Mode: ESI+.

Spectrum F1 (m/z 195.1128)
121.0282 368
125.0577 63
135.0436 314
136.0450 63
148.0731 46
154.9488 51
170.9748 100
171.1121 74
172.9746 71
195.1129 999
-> Ion C10H15N2O2+, likely [M+H]+ of C10H14N2O2; structure open. Retention time: 2.0 min.
Possible structures for C10H14N2O2 [M+H]+ (probability): 1,3-bis(isocyanatomethyl)cyclohexane, O=C=NCC1CCCC(CN=C=O)C1: 0.20; 1,4-bis(isocyanatomethyl)cyclohexane, O=C=NCC1CCC(CN=C=O)CC1: 0.03; 4-ethyl-1,2-diisocyanato-1-methylcyclopentane, CCC1CC(N=C=O)C(C)(N=C=O)C1: 0.03; none of these: 0.74
Peak formulas, by exact mass: 195.1129 = C10H15N2O2+ (precursor); 135.0436 = C8H7O2+ (C2H8N2 lost); 121.0282 = C7H5O2+ (C3H10N2 lost)

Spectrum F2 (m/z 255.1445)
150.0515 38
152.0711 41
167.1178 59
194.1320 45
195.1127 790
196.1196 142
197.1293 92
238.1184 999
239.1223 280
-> Ion C11H19N4O3+, likely [M+H]+ of C11H18N4O3; structure open. A better scan would help confirm this. Retention time: 2.0 min.
Possible structures for C11H18N4O3 [M+H]+ (probability): NC(=O)NCCCC1NC(=O)C2CCCN2C1=O (in silico): 0.20; none of these: 0.80
Peak formulas, by exact mass: 238.1184 = C11H16N3O3+ (NH3 lost); 197.1293 = C10H17N2O2+ (CH2N2O lost); 196.1196 = C10H16N2O2+•; 195.1127 = C10H15N2O2+ (CH4N2O lost); 167.1178 = C9H15N2O+ (C2H4N2O2 lost); 152.0711 = C8H10NO2+

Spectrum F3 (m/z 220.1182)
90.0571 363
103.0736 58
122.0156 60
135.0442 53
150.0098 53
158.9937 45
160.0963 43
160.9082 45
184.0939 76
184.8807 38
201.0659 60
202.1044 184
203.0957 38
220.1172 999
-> Composition C9H18NO5+; not identified further. Retention time: 2.0 min.

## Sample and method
Organism or sample type: Homo sapiens
Acquired on: maXis impact HD
Method: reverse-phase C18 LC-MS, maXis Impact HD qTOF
Material: stool (fecal swab)
Extract: 90% ethanol-water
Project: American Gut Phase 1 - Metabolomics
